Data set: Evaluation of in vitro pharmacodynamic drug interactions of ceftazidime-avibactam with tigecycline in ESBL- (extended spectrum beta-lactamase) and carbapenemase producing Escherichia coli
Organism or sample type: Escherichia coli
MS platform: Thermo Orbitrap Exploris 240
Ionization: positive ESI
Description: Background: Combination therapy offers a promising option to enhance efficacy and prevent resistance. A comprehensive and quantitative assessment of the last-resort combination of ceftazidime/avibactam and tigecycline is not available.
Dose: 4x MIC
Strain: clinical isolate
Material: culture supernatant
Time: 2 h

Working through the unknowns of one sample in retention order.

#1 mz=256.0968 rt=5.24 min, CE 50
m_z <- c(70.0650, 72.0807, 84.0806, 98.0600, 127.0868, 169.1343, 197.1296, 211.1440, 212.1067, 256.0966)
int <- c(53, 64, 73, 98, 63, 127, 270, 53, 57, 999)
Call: Ion formula probably C15H14NO3+. This spectrum alone may not be enough to confirm it. The spectrum may be mixed.

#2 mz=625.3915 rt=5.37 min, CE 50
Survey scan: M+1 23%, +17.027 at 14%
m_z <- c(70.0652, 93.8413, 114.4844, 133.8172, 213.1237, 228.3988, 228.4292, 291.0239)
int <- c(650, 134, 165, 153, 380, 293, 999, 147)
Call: Ion formula probably C28H54N6NaO8+. Another ion of the same compound would help confirm this. Much of the strong signal is not assigned to this ion.

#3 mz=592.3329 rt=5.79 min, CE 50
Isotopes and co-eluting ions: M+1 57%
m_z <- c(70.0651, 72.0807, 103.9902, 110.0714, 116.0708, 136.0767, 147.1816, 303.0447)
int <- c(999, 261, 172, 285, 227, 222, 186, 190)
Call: Low-mass fragments fit 116.0708 C5H10NO2+, 110.0714 C5H8N3+, 72.0807 C4H10N+, 70.0651 C4H8N+. No confident formula. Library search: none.

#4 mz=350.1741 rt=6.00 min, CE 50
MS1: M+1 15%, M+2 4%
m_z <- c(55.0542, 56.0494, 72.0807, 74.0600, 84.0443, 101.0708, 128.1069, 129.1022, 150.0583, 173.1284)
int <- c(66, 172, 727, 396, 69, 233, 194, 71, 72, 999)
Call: [M+H]+ of C14H27N3O5S; a weak lead is Thr-Val-Met, CSCCC(NC(=O)C(NC(=O)C(N)C(C)O)C(C)C)C(=O)O or something close to it. Likely class: Carboxylic acids and derivatives. Estimated probability 0.68.
Fragment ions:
55.0542 C4H7+
56.0494 C3H6N+
72.0807 C4H10N+
74.0600 C3H8NO+
84.0443 C4H6NO+
101.0708 C4H9N2O+
128.1069 C7H14NO+
129.1022 C6H13N2O+
150.0583 C5H12NO2S+
173.1284 C8H17N2O2+
Candidates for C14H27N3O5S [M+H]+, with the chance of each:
Thr-Val-Met, CSCCC(NC(=O)C(NC(=O)C(N)C(C)O)C(C)C)C(=O)O (68%)
Val-Thr-Met, CSCCC(NC(=O)C(NC(=O)C(N)C(C)C)C(C)O)C(=O)O (5%)
other (27%)

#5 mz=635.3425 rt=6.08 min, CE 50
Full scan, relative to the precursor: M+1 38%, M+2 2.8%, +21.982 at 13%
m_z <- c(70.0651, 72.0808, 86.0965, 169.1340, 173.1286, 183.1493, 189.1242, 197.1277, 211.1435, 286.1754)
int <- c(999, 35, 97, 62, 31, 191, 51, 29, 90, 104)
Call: Low-mass fragments fit 169.1340 C9H17N2O+, 86.0965 C5H12N+, 70.0651 C4H8N+. No confident formula. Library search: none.

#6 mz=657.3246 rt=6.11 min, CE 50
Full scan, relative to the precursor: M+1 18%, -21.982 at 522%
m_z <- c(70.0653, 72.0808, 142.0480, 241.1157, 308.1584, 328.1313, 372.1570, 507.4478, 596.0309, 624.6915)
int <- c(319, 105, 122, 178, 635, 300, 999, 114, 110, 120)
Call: Low-mass fragments fit 72.0808 C4H10N+, 70.0653 C4H8N+. No confident formula. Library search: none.

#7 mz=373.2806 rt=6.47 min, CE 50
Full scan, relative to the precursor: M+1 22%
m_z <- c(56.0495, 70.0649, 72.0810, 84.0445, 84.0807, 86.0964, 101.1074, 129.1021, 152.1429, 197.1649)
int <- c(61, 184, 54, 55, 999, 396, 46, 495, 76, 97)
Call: [M+H]+ of C18H36N4O4; a weak lead is Leu-Lys-Leu, CC(C)CC(N)C(=O)NC(CCCCN)C(=O)NC(CC(C)C)C(=O)O or something close to it. Estimated probability 0.52.
Fragment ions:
56.0495 C3H6N+
70.0649 C4H8N+
72.0810 C4H10N+
84.0445 C4H6NO+
84.0807 C5H10N+
86.0964 C5H12N+
101.1074 C5H13N2+
129.1021 C6H13N2O+
152.1429 C10H18N+
197.1649 C11H21N2O+

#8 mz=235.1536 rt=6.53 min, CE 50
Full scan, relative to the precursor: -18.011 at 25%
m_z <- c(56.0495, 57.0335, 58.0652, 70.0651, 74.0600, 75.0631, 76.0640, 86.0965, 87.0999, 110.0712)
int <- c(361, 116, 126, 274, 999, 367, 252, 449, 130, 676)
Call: Low-mass fragments fit 110.0712 C5H8N3+, 86.0965 C5H12N+, 74.0600 C3H8NO+, 70.0651 C4H8N+, 58.0652 C3H8N+, 57.0335 C3H5O+, 56.0495 C3H6N+. No confident formula. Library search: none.

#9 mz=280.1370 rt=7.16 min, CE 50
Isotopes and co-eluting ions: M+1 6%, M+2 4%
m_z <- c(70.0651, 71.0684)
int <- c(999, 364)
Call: Ion C14H19N2O4+, likely [M+H]+ of C14H18N2O4; structure open. Likely class: Carboxylic acids and derivatives. The selected precursor is its M+1 isotope peak. Estimated probability 0.90.

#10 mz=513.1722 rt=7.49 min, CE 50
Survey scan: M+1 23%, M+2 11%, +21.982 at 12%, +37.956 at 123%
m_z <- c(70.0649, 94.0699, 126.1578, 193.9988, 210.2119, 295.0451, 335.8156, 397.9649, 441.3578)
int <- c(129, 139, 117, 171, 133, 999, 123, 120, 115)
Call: Low-mass fragments fit 70.0649 C4H8N+. Tentative formulas, best first: C23H33N2O7S2+ 0.29. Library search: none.

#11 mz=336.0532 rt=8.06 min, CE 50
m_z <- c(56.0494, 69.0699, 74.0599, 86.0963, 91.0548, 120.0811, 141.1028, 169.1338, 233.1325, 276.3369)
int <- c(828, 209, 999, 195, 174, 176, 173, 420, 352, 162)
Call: Low-mass fragments fit 120.0811 C8H10N+, 86.0963 C5H12N+, 74.0599 C3H8NO+, 69.0699 C5H9+, 56.0494 C3H6N+. No confident formula. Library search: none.

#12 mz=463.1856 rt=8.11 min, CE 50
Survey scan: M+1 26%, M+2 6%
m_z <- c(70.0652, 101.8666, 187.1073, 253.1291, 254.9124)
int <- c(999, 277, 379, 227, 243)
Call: Low-mass fragments fit 70.0652 C4H8N+. Tentative formulas, best first: C18H31N4O8S+ 0.27. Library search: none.

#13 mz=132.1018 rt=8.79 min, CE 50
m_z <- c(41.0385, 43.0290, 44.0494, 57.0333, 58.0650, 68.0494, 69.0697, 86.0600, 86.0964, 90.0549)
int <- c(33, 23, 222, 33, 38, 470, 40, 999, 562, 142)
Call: [M+H]+ of C6H13NO2; a weak lead is Leucine, CC(C)CC(N)C(=O)O or something close to it. Estimated probability 0.59. The spectrum may be mixed.
Fragment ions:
44.0494 C2H6N+
68.0494 C4H6N+
69.0697 C5H9+
86.0600 C4H8NO+
86.0964 C5H12N+
90.0549 C3H8NO2+
Candidates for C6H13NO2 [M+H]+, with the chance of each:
Leucine, CC(C)CC(N)C(=O)O (59%)
Isoleucine, CCC(C)C(N)C(=O)O (4%)
other (37%)

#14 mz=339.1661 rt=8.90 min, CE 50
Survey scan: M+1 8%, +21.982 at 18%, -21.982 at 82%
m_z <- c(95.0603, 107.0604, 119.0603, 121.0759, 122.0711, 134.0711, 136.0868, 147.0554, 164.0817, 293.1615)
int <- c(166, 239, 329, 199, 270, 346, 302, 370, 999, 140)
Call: Ion C15H23N4O5+, likely [M+H]+ of C15H22N4O5; structure open. Likely class: Carboxylic acids and derivatives. Estimated probability 0.90.
Fragment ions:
95.0603 C5H7N2+
107.0604 C6H7N2+
119.0603 C7H7N2+
121.0759 C7H9N2+
122.0711 C6H8N3+
134.0711 C7H8N3+
136.0868 C7H10N3+
147.0554 C8H7N2O+
164.0817 C8H10N3O+
293.1615 C14H21N4O3+

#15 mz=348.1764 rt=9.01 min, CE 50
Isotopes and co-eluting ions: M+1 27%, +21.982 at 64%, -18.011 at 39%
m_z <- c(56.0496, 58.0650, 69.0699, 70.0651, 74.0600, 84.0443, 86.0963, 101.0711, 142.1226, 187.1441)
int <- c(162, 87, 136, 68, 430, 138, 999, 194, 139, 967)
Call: [M+H]+ of C14H25N3O7; a weak lead is Thr-Ile-Asp, CCC(C)C(NC(=O)C(N)C(C)O)C(=O)NC(CC(=O)O)C(=O)O or something close to it. Likely class: Polypeptides. Estimated probability 0.59.
Fragment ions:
56.0496 C3H6N+
58.0650 C3H8N+
69.0699 C5H9+
70.0651 C4H8N+
74.0600 C3H8NO+
84.0443 C4H6NO+
86.0963 C5H12N+
101.0711 C4H9N2O+
142.1226 C8H16NO+
187.1441 C9H19N2O2+
Candidates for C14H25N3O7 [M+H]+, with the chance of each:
Thr-Ile-Asp, CCC(C)C(NC(=O)C(N)C(C)O)C(=O)NC(CC(=O)O)C(=O)O (59%)
Thr-Leu-Asp, CC(C)CC(NC(=O)C(N)C(C)O)C(=O)NC(CC(=O)O)C(=O)O (3%)
other (38%)

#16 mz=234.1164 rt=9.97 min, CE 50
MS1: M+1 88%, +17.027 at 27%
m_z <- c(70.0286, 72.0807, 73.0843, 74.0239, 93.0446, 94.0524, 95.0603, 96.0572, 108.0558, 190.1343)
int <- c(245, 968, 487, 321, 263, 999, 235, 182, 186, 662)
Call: [M+H]+ of C9H16N2O5; a weak lead is Aspartyl-Valine, CC(C)C(NC(=O)C(N)CC(=O)O)C(=O)O or something close to it. The selected precursor is its M+1 isotope peak. Estimated probability 0.62.

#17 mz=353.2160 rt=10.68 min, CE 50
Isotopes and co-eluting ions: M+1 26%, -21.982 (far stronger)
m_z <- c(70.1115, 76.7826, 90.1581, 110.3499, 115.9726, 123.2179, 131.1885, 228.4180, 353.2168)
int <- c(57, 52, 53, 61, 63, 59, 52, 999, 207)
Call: Composition C15H30N4NaO4+; not identified further. Another ion of the same compound would help confirm this. Much of the strong signal is not assigned to this ion.

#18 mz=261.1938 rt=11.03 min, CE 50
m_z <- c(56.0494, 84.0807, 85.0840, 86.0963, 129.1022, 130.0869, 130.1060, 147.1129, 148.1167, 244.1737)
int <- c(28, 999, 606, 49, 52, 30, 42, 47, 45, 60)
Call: Low-mass fragments fit 129.1022 C6H13N2O+, 84.0807 C5H10N+. No confident formula. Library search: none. The spectrum may be mixed.

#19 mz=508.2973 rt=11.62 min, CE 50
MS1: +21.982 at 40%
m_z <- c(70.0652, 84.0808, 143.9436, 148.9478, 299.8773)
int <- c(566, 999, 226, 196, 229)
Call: Low-mass fragments fit 84.0808 C5H10N+, 70.0652 C4H8N+. No confident formula. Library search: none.

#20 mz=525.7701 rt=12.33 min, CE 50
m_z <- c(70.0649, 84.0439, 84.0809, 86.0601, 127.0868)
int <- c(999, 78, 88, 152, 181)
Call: Low-mass fragments fit 127.0868 C6H11N2O+, 86.0601 C4H8NO+, 84.0809 C5H10N+, 84.0439 C4H6NO+, 70.0649 C4H8N+. No confident formula. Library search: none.

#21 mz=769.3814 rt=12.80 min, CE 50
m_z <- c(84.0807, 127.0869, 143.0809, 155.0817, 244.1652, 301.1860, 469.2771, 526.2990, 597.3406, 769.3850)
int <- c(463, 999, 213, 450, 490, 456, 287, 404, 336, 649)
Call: Low-mass fragments fit 155.0817 C7H11N2O2+, 127.0869 C6H11N2O+, 84.0807 C5H10N+. No confident formula. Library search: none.

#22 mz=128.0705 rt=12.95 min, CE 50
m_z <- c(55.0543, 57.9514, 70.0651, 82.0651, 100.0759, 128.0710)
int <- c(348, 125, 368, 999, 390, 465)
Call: Ion C6H10NO2+, likely [M+H]+ of C6H9NO2; structure open. Estimated probability 0.88.
Fragment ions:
55.0543 C4H7+
70.0651 C4H8N+
82.0651 C5H8N+
100.0759 C5H10NO+
128.0710 C6H10NO2+ (precursor)

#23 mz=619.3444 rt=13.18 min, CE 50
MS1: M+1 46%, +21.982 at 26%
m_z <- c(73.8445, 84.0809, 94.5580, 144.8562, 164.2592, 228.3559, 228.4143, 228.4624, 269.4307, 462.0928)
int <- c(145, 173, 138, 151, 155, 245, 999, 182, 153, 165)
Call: Ion formula probably C30H47N6O8+. Another ion of the same compound would help confirm this. Much of the strong signal is not assigned to this ion.

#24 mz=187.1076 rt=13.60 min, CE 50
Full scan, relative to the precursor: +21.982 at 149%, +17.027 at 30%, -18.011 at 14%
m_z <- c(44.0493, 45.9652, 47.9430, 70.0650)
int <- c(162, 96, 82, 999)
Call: Ion C8H15N2O3+, likely [M+H]+ of C8H14N2O3; structure open. Likely class: Carboxylic acids and derivatives. Estimated probability 0.86.
Fragment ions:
44.0493 C2H6N+
70.0650 C4H8N+
Candidates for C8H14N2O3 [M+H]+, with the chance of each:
Alanyl-proline, CC(N)C(=O)N1CCCC1C(=O)O (35%)
Methyl prolylglycinate, COC(=O)CNC(=O)C1CCCN1 (5%)
other (60%)

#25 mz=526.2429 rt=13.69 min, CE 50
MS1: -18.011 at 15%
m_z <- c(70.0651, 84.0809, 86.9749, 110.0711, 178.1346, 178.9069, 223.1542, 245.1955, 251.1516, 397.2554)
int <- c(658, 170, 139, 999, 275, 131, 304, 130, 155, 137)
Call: Low-mass fragments fit 110.0711 C5H8N3+, 84.0809 C5H10N+, 70.0651 C4H8N+. No confident formula. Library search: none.

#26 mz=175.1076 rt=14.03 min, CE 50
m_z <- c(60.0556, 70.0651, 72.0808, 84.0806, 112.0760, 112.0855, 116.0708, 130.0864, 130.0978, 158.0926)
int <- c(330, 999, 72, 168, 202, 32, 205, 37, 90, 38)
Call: Ion C7H15N2O3+, likely [M+H]+ of C7H14N2O3; structure open. Likely class: Carboxylic acids and derivatives. Estimated probability 0.79. The spectrum may be mixed.
Fragment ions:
70.0651 C4H8N+
72.0808 C4H10N+
84.0806 C5H10N+
112.0760 C6H10NO+
116.0708 C5H10NO2+

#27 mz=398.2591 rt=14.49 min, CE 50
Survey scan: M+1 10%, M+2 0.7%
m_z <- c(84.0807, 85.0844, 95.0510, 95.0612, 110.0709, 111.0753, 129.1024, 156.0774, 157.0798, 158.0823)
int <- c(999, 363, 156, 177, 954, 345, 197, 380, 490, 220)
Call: [M+H]+ of C18H32N6O4; a weak lead is CC(C)CC(NC(=O)C(Cc1cnc[nH]1)NC(=O)C(N)CCCCN)C(=O)O or something close to it. The selected precursor is its M+1 isotope peak. Estimated probability 0.52.

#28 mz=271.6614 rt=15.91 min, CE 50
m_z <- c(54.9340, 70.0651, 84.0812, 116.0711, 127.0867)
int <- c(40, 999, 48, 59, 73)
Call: Low-mass fragments fit 70.0651 C4H8N+. No confident formula. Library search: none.

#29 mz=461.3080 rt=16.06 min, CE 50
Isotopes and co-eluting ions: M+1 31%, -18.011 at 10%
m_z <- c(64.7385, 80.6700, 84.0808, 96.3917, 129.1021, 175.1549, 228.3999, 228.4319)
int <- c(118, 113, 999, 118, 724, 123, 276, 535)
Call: Ion formula probably C20H41N6O6+. A better scan would help confirm this. Estimated probability 0.70.
Fragment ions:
84.0808 C5H10N+
129.1021 C6H13N2O+
175.1549 C7H19N4O+

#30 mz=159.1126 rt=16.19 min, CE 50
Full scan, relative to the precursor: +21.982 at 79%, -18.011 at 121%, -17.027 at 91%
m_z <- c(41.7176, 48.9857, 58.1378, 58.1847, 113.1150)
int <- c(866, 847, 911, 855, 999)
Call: Ion formula probably C7H15N2O2+. Another ion of the same compound would help confirm this. Much of the strong signal is not assigned to this ion.

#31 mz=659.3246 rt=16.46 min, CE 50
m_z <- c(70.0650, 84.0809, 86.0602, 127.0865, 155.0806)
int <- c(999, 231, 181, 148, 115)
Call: Low-mass fragments fit 127.0865 C6H11N2O+, 86.0602 C4H8NO+, 84.0809 C5H10N+, 70.0650 C4H8N+. No confident formula. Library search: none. The spectrum may be mixed.

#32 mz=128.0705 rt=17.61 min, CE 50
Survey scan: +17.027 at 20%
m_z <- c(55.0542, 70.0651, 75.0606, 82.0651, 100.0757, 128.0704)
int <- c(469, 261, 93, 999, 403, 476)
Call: Ion C6H10NO2+, likely [M+H]+ of C6H9NO2; structure open. Estimated probability 0.86.
Fragment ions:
55.0542 C4H7+
70.0651 C4H8N+
82.0651 C5H8N+
100.0757 C5H10NO+
128.0704 C6H10NO2+ (precursor)

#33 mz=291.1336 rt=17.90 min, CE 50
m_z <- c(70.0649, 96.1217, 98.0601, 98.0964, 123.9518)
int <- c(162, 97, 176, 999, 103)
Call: Ion C15H19N2O4+, likely [M+H]+ of C15H18N2O4; structure open. Estimated probability 0.88. The spectrum may be mixed.
Fragment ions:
70.0649 C4H8N+
98.0601 C5H8NO+
98.0964 C6H12N+

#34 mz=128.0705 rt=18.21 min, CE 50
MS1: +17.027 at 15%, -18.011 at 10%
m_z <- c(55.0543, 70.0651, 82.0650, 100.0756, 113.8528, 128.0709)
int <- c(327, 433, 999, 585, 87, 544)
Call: Ion C6H10NO2+, likely [M+H]+ of C6H9NO2; structure open. Estimated probability 0.84.
Fragment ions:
55.0543 C4H7+
70.0651 C4H8N+
82.0650 C5H8N+
100.0756 C5H10NO+
128.0709 C6H10NO2+ (precursor)
